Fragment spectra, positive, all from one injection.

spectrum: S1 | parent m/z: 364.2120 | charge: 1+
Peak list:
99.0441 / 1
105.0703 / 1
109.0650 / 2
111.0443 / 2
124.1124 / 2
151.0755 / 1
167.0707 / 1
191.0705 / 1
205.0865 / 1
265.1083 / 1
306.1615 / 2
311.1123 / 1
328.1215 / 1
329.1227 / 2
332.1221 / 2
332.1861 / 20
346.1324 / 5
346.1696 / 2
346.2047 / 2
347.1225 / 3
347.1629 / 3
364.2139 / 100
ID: Tentative composition C20H30NO5+. Observed at 232 s.
Peak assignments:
- 364.2139 = C20H30NO5+ precursor
- 332.1861 = C19H26NO4+ (loss of CH4O)
- 265.1083 = C14H17O5+ (loss of C6H13N)
- 205.0865 = C12H13O3+ (loss of C8H17NO2)
- 191.0705 = C11H11O3+ (loss of C9H19NO2)
- 167.0707 = C9H11O3+ (loss of C11H19NO2)
- 151.0755 = C9H11O2+
- 124.1124 = C8H14N+
- 111.0443 = C6H7O2+
- 109.0650 = C7H9O+
- 105.0703 = C8H9+
- 99.0441 = C5H7O2+

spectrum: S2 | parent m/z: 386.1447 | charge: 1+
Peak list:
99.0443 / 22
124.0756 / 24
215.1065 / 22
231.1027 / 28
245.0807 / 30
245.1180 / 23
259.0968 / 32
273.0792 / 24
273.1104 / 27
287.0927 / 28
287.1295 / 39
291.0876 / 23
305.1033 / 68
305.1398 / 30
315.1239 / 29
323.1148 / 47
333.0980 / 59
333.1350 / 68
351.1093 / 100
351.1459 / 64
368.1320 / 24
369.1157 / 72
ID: The ion is C17H24NO9+. Observed at 236 s.

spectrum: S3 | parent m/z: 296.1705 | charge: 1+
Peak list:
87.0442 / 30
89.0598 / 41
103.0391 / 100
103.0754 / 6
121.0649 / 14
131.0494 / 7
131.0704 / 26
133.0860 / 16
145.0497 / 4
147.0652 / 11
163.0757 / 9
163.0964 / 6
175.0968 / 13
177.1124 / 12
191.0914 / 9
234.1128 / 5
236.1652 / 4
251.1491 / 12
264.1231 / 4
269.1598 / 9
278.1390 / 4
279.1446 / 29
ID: Tentatively 1,4,7,10,13,16-hexaoxacyclooctadecan-2-one, O=C1COCCOCCOCCOCCOCCO1 (C12H22O7, [M+NH4]+). Observed at 245 s.
Peak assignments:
- 279.1446 = C12H23O7+ (loss of NH3)
- 269.1598 = C11H25O7+ (loss of HCN)
- 251.1491 = C11H23O6+ (loss of CH3NO)
- 191.0914 = C8H15O5+ (loss of C4H11NO2)
- 177.1124 = C8H17O4+ (loss of C4H9NO3)
- 175.0968 = C8H15O4+ (loss of C4H11NO3)
- 163.0964 = C7H15O4+ (loss of C5H11NO3)
- 163.0757 = C10H11O2+ (loss of C2H15NO5)
- 147.0652 = C6H11O4+ (loss of C6H15NO3)
- 145.0497 = C6H9O4+ (loss of C6H17NO3)
- 133.0860 = C6H13O3+ (loss of C6H13NO4)
- 131.0704 = C6H11O3+ (loss of C6H15NO4)
- 131.0494 = C9H7O+ (loss of C3H19NO6)
- 121.0649 = C8H9O+ (loss of C4H17NO6)
- 103.0754 = C5H11O2+ (loss of C7H15NO5)
- 103.0391 = C4H7O3+ (loss of C8H19NO4)
- 89.0598 = C4H9O2+
- 87.0442 = C4H7O2+
Chance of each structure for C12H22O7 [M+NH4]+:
- 1,4,7,10,13,16-hexaoxacyclooctadecan-2-one, O=C1COCCOCCOCCOCCOCCO1: 64%
- something else: 36%

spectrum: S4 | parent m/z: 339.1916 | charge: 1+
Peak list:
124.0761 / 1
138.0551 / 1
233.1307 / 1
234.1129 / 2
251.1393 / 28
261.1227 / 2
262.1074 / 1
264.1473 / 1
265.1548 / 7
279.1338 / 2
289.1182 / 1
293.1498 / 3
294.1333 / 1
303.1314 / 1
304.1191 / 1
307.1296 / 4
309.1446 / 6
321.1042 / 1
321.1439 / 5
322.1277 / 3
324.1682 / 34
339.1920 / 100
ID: Tentative composition C17H27N2O5+. A better scan would help confirm this. Observed at 239 s.
Peak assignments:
- 339.1920 = C17H27N2O5+ precursor
- 324.1682 = C16H24N2O5+•
- 309.1446 = C15H21N2O5+ (loss of C2H6)
- 293.1498 = C15H21N2O4+ (loss of C2H6O)
- 279.1338 = C14H19N2O4+ (loss of C3H8O)
- 265.1548 = C14H21N2O3+ (loss of C3H6O2)
- 261.1227 = C14H17N2O3+ (loss of C3H10O2)
- 251.1393 = C13H19N2O3+ (loss of C4H8O2)
- 234.1129 = C13H16NO3+ (loss of C4H11NO2)

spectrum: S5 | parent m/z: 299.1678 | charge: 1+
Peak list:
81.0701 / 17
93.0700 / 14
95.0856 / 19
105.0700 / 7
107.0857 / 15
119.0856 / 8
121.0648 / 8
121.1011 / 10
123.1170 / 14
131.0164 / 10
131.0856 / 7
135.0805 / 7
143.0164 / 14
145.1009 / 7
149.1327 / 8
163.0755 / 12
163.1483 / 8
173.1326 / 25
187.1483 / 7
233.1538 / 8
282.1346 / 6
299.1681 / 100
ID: Tentative composition C16H27O3S+. Observed at 251 s.
Peak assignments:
- 299.1681 = C16H27O3S+ precursor
- 233.1538 = C15H21O2+ (loss of CH6OS)
- 187.1483 = C14H19+ (loss of C2H8O3S)
- 173.1326 = C13H17+ (loss of C3H10O3S)
- 163.1483 = C12H19+ (loss of C4H8O3S)
- 163.0755 = C10H11O2+ (loss of C6H16OS)
- 149.1327 = C11H17+ (loss of C5H10O3S)
- 145.1009 = C11H13+ (loss of C5H14O3S)
- 143.0164 = C6H7O2S+ (loss of C10H20O)
- 135.0805 = C9H11O+ (loss of C7H16O2S)
- 131.0856 = C10H11+ (loss of C6H16O3S)
- 131.0164 = C5H7O2S+ (loss of C11H20O)
- 123.1170 = C9H15+ (loss of C7H12O3S)
- 121.1011 = C9H13+ (loss of C7H14O3S)
- 121.0648 = C8H9O+ (loss of C8H18O2S)
- 119.0856 = C9H11+ (loss of C7H16O3S)
- 107.0857 = C8H11+ (loss of C8H16O3S)
- 105.0700 = C8H9+ (loss of C8H18O3S)
- 95.0856 = C7H11+
- 93.0700 = C7H9+
- 81.0701 = C6H9+

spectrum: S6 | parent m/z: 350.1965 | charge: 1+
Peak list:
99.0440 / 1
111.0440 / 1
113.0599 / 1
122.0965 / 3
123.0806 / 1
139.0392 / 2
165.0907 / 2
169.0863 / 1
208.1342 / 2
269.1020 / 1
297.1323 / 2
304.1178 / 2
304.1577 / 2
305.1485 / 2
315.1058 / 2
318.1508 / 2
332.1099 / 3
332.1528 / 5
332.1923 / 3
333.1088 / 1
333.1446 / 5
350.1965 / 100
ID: By mass alone: 169.0863 C9H13O3+, 139.0392 C7H7O3+, 123.0806 C8H11O+, 122.0965 C8H12N+, 113.0599 C6H9O2+, 111.0440 C6H7O2+, 99.0440 C5H7O2+. No confident formula. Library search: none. Observed at 231 s.

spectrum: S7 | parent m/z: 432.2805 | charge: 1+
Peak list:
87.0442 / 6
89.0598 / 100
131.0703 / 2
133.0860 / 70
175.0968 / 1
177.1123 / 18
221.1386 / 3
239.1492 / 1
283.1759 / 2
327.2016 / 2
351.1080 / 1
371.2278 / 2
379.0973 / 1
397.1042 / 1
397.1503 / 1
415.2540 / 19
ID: Likely Nonaethylene glycol, OCCOCCOCCOCCOCCOCCOCCOCCOCCO (C18H38O10, [M+NH4]+). Likely class: Organooxygen compounds. Observed at 254 s.
Peak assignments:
- 415.2540 = C18H39O10+ (loss of NH3)
- 177.1123 = C8H17O4+ (piece *CCOCCOCCOCCO)
- 133.0860 = C6H13O3+ (piece *CCOCCOCCO)
- 89.0598 = C4H9O2+ (piece *CCOCCO)
- 87.0442 = C4H7O2+
Chance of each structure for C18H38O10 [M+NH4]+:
- Nonaethylene glycol, OCCOCCOCCOCCOCCOCCOCCOCCOCCO: 88%
- something else: 12%

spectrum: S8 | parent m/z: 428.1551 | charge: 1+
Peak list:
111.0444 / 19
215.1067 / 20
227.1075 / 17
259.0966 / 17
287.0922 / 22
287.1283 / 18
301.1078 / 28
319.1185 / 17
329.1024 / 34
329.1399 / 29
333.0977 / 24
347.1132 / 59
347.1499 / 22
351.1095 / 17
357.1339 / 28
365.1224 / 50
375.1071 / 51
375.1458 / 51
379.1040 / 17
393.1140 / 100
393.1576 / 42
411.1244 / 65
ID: C19H26NO10+; most likely C19H22O10 as [M+NH4]+. No structure assigned. Observed at 246 s.
Peak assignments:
- 379.1040 = C18H19O9+ (loss of CH7NO)
- 375.1071 = C19H19O8+ (loss of 2 H2O + NH3)
- 365.1224 = C18H21O8+ (loss of CH5NO2)
- 347.1132 = C18H19O7+ (loss of CH7NO3)
- 333.0977 = C17H17O7+ (loss of C2H9NO3)
- 329.1024 = C18H17O6+ (loss of CH9NO4)
- 319.1185 = C17H19O6+ (loss of C2H7NO4)
- 301.1078 = C17H17O5+ (loss of C2H9NO5)
- 287.1283 = C17H19O4+ (loss of C2H7NO6)
- 287.0922 = C16H15O5+ (loss of C3H11NO5)
- 259.0966 = C15H15O4+ (loss of C4H11NO6)
- 227.1075 = C15H15O2+
- 215.1067 = C14H15O2+
- 111.0444 = C6H7O2+

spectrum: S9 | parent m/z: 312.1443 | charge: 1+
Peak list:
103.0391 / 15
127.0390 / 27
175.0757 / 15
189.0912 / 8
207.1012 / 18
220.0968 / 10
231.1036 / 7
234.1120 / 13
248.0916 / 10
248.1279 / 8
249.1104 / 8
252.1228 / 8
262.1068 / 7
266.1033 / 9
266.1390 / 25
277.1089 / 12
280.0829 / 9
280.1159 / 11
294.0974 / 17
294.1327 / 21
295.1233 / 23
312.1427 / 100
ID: C15H22NO6+; most likely C15H21NO6 as [M+H]+. No structure assigned. Observed at 241 s.
Peak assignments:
- 312.1427 = C15H22NO6+ precursor
- 266.1390 = C14H20NO4+ (loss of CH2O2)
- 266.1033 = C13H16NO5+ (loss of C2H6O)
- 262.1068 = C14H16NO4+ (loss of CH6O2)
- 252.1228 = C13H18NO4+ (loss of C2H4O2)
- 248.1279 = C14H18NO3+ (loss of CH2O2 + H2O)
- 248.0916 = C13H14NO4+ (loss of C2H8O2)
- 234.1120 = C13H16NO3+ (loss of C2H6O3)
- 220.0968 = C12H14NO3+ (loss of C3H8O3)
- 207.1012 = C12H15O3+ (loss of C3H7NO3)
- 189.0912 = C12H13O2+ (loss of C3H9NO4)
- 175.0757 = C11H11O2+ (loss of C4H11NO4)
- 127.0390 = C6H7O3+ (loss of C9H15NO3)
- 103.0391 = C4H7O3+
Chance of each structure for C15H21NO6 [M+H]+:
- Domoic acid, CC(=CC=CC(C)C(=O)O)C1CNC(C(=O)O)C1CC(=O)O: 16%
- something else: 84%

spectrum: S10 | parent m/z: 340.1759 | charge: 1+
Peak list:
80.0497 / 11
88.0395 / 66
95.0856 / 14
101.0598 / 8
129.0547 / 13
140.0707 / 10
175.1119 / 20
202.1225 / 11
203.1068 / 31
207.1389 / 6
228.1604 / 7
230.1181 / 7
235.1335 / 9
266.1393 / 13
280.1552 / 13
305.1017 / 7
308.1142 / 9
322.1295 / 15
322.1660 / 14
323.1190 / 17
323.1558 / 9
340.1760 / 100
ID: Tentative composition C17H26NO6+. Observed at 236 s.
Peak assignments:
- 340.1760 = C17H26NO6+ precursor
- 322.1660 = C17H24NO5+ (loss of H2O)
- 280.1552 = C15H22NO4+ (loss of C2H4O2)
- 266.1393 = C14H20NO4+ (loss of C3H6O2)
- 235.1335 = C14H19O3+ (loss of C3H7NO3)
- 230.1181 = C14H16NO2+ (loss of C3H10O4)
- 228.1604 = C12H22NO3+ (loss of C5H4O3)
- 207.1389 = C13H19O2+ (loss of C4H7NO4)
- 203.1068 = C13H15O2+ (loss of C4H11NO4)
- 202.1225 = C13H16NO+ (loss of C4H10O5)
- 175.1119 = C12H15O+ (loss of C5H11NO5)
- 140.0707 = C7H10NO2+
- 129.0547 = C6H9O3+
- 101.0598 = C5H9O2+
- 95.0856 = C7H11+
- 88.0395 = C3H6NO2+
- 80.0497 = C5H6N+

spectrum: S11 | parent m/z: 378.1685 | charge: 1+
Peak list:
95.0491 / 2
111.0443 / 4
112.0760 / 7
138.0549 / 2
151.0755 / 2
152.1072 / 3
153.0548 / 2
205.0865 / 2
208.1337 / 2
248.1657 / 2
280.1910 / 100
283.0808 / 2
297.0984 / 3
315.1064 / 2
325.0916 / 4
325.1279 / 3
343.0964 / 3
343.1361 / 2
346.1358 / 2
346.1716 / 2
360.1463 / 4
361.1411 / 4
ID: Neutral losses: H3PO4 to 280.1910. By mass alone: 112.0760 C6H10NO+. No confident formula. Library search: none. Observed at 234 s.

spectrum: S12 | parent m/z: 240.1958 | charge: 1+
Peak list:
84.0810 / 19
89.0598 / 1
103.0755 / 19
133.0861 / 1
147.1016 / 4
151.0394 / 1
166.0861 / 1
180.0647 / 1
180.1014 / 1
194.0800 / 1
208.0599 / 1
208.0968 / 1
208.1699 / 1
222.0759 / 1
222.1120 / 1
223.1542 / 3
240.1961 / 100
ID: Tentative composition C14H26NO2+. Observed at 253 s.
Peak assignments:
- 240.1961 = C14H26NO2+ precursor
- 103.0755 = C5H11O2+ (loss of C9H15N)
- 84.0810 = C5H10N+ (loss of C9H16O2)
Chance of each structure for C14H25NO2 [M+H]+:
- methyl 2-cyclohexyl-2-piperidin-2-ylacetate, COC(=O)C(C1CCCCC1)C1CCCCN1: 18%
- something else: 82%

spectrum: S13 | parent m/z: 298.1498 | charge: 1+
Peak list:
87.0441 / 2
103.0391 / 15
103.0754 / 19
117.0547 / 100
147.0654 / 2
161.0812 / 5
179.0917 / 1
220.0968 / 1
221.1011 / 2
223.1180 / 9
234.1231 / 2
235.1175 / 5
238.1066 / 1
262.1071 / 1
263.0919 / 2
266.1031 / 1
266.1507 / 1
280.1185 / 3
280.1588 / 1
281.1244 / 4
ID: Tentatively COC(=O)COCCOCCOCCOCC(=O)O (C11H20O8, [M+NH4]+). Likely class: Carboxylic acids and derivatives. Observed at 238 s.
Peak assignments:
- 235.1175 = C10H19O6+ (loss of CH5NO2)
- 223.1180 = C9H19O6+ (loss of C2H5NO2)
- 161.0812 = C7H13O4+ (loss of C4H11NO4)
- 117.0547 = C5H9O3+ (loss of C6H15NO5)
- 103.0754 = C5H11O2+ (loss of C6H13NO6)
- 103.0391 = C4H7O3+ (loss of C7H17NO5)
Chance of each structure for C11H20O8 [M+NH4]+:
- COC(=O)COCCOCCOCCOCC(=O)O: 57%
- something else: 43%

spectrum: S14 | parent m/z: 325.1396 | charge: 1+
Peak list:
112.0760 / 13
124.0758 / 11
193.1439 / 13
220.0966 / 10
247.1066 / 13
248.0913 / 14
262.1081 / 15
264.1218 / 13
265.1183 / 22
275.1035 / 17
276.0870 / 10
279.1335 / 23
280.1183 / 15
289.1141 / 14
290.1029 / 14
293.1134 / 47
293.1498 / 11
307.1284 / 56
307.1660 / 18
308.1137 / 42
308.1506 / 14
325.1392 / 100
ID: C15H21N2O6+; most likely C15H20N2O6 as [M+H]+. No structure assigned. A better scan would help confirm this. Observed at 236 s.
Peak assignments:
- 325.1392 = C15H21N2O6+ precursor
- 308.1137 = C15H18NO6+ (loss of NH3)
- 307.1284 = C15H19N2O5+ (loss of H2O)
- 293.1134 = C14H17N2O5+ (loss of CH4O)
- 290.1029 = C15H16NO5+ (loss of H2O + NH3)
- 280.1183 = C14H18NO5+ (loss of CH3NO)
- 279.1335 = C14H19N2O4+ (loss of CH2O2)
- 276.0870 = C14H14NO5+ (loss of CH7NO)
- 275.1035 = C14H15N2O4+ (loss of CH6O2)
- 265.1183 = C13H17N2O4+ (loss of C2H4O2)
- 262.1081 = C14H16NO4+ (loss of CH5NO2)
- 248.0913 = C13H14NO4+ (loss of C2H7NO2)
- 220.0966 = C12H14NO3+ (loss of C3H7NO3)
- 124.0758 = C7H10NO+
- 112.0760 = C6H10NO+

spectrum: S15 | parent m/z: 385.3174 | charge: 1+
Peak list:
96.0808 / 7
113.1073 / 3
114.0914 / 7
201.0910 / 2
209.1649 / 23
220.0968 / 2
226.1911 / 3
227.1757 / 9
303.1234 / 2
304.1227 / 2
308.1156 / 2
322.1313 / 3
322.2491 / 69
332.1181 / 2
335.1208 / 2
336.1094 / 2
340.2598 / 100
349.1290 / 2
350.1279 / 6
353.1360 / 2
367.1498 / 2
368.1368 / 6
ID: Neutral losses: C2H7N to 340.2598. By mass alone: 114.0914 C6H12NO+, 96.0808 C6H10N+. Tentative formulas, best first: C20H41N4O3+ 0.45. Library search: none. Observed at 253 s.

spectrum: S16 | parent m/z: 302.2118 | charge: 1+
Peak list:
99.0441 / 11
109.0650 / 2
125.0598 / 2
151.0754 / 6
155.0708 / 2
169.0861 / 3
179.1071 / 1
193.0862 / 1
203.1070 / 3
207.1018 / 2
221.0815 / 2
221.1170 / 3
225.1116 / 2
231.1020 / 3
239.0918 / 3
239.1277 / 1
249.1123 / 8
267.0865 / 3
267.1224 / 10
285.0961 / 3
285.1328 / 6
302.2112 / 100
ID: By mass alone: 125.0598 C7H9O2+, 109.0650 C7H9O+, 99.0441 C5H7O2+. No confident formula. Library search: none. Observed at 248 s.

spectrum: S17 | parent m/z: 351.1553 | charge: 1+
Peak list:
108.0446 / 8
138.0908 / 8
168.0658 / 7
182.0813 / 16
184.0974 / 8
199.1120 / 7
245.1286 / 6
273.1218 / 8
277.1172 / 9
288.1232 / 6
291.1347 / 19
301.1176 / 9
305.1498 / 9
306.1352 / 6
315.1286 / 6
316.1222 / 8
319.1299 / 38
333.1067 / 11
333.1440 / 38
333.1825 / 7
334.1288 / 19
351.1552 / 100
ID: Tentative composition C17H23N2O6+. A better scan would help confirm this. Observed at 252 s.
Peak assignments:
- 351.1552 = C17H23N2O6+ precursor
- 334.1288 = C17H20NO6+ (loss of NH3)
- 333.1440 = C17H21N2O5+ (loss of H2O)
- 319.1299 = C16H19N2O5+ (loss of CH4O)
- 305.1498 = C16H21N2O4+ (loss of CH2O2)
- 301.1176 = C16H17N2O4+ (loss of CH6O2)
- 291.1347 = C15H19N2O4+ (loss of C2H4O2)
- 288.1232 = C16H18NO4+ (loss of CH5NO2)
- 273.1218 = C12H19NO6+•
- 245.1286 = C14H17N2O2+ (loss of C3H6O4)
- 199.1120 = C14H15O+ (loss of C3H8N2O5)
- 184.0974 = C9H14NO3+ (loss of C8H9NO3)
- 182.0813 = C9H12NO3+ (loss of C8H11NO3)
- 168.0658 = C8H10NO3+ (loss of C9H13NO3)
- 138.0908 = C8H12NO+
- 108.0446 = C6H6NO+

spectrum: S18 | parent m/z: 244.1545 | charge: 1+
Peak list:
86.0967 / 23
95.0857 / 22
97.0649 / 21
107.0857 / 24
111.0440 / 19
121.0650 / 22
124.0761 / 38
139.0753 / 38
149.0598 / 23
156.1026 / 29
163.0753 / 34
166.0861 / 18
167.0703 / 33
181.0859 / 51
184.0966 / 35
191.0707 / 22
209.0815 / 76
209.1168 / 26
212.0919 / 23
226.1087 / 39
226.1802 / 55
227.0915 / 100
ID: Tentative composition C12H22NO4+. The call may need more than this one scan. Observed at 241 s.
Peak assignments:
- 209.1168 = C12H17O3+ (loss of H2O + NH3)
- 184.0966 = C9H14NO3+ (loss of C3H8O)
- 181.0859 = C10H13O3+ (loss of C2H9NO)
- 167.0703 = C9H11O3+ (loss of C3H11NO)
- 166.0861 = C9H12NO2+ (loss of C3H10O2)
- 163.0753 = C10H11O2+ (loss of C2H11NO2)
- 156.1026 = C8H14NO2+ (loss of C4H8O2)
- 149.0598 = C9H9O2+ (loss of C3H13NO2)
- 139.0753 = C8H11O2+ (loss of C4H11NO2)
- 124.0761 = C7H10NO+ (loss of C5H12O3)
- 121.0650 = C8H9O+ (loss of C4H13NO3)
- 111.0440 = C6H7O2+ (loss of C6H15NO2)
- 107.0857 = C8H11+ (loss of C4H11NO4)
- 97.0649 = C6H9O+ (loss of C6H13NO3)
- 95.0857 = C7H11+ (loss of C5H11NO4)
- 86.0967 = C5H12N+ (loss of C7H10O4)

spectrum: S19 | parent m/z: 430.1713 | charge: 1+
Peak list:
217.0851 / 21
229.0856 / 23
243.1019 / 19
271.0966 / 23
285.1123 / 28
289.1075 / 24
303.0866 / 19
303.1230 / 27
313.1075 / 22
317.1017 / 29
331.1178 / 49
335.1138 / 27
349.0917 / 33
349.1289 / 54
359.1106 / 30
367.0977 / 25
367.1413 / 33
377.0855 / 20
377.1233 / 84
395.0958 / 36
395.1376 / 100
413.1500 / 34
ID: C19H28NO10+; most likely C19H24O10 as [M+NH4]+. No structure assigned. Observed at 242 s.
Peak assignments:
- 377.1233 = C19H21O8+ (loss of 2 H2O + NH3)
- 349.1289 = C18H21O7+ (loss of CH7NO3)
- 349.0917 = C17H17O8+ (loss of C2H11NO2)
- 335.1138 = C17H19O7+ (loss of C2H9NO3)
- 331.1178 = C18H19O6+ (loss of CH9NO4)
- 317.1017 = C17H17O6+ (loss of C2H11NO4)
- 313.1075 = C18H17O5+ (loss of CH11NO5)
- 303.1230 = C17H19O5+ (loss of C2H9NO5)
- 303.0866 = C16H15O6+ (loss of C3H13NO4)
- 289.1075 = C16H17O5+ (loss of C3H11NO5)
- 285.1123 = C17H17O4+ (loss of C2H11NO6)
- 271.0966 = C16H15O4+ (loss of C3H13NO6)
- 229.0856 = C14H13O3+
- 217.0851 = C13H13O3+

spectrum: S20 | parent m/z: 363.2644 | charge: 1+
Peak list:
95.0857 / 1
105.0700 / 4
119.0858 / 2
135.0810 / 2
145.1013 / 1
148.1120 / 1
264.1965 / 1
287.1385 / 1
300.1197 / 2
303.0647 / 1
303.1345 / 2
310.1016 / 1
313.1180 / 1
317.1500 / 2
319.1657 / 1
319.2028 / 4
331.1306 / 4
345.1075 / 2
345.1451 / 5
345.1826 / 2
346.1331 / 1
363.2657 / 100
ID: By mass alone: 148.1120 C10H14N+, 145.1013 C11H13+, 135.0810 C9H11O+, 119.0858 C9H11+, 105.0700 C8H9+, 95.0857 C7H11+. No confident formula. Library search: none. Observed at 245 s.

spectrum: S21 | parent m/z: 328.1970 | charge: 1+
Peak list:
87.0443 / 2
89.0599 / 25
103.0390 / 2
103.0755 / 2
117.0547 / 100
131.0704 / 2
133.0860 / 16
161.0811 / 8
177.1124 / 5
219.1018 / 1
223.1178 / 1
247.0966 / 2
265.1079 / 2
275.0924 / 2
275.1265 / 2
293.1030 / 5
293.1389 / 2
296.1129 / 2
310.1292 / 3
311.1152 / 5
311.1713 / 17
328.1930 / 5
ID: Tentatively COC(=O)COCCOCCOCCOCCOCCO or a related isomer (C13H26O8, [M+NH4]+). Observed at 251 s.
Peak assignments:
- 328.1930 = C13H30NO8+ precursor
- 311.1713 = C13H27O8+ (loss of NH3)
- 177.1124 = C8H17O4+ (loss of C5H13NO4)
- 161.0811 = C7H13O4+ (loss of C6H17NO4)
- 133.0860 = C6H13O3+ (loss of C7H17NO5)
- 117.0547 = C5H9O3+
- 89.0599 = C4H9O2+
Chance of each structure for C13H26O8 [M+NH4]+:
- COC(=O)COCCOCCOCCOCCOCCO: 24%
- something else: 76%

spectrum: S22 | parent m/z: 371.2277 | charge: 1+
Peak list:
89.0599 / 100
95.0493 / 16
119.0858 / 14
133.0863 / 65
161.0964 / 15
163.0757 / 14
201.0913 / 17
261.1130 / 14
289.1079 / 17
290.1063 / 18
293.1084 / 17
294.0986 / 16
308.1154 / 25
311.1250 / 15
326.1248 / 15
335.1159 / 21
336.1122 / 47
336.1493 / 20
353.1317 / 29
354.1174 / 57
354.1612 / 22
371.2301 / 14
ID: By mass alone: 133.0863 C6H13O3+, 119.0858 C9H11+, 95.0493 C6H7O+, 89.0599 C4H9O2+. Possible markers: 133.0863 (polyethylene glycol unit), 89.0599 (polyethylene glycol unit). No confident formula. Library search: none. Observed at 243 s.

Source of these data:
Acquired on: Q Exactive
Preparation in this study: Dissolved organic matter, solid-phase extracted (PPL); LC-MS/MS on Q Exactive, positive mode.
Material: dissolved organic matter
Method: Q Exactive, positive mode, MS2
Title: DOM Interlab-LCMS Lab1
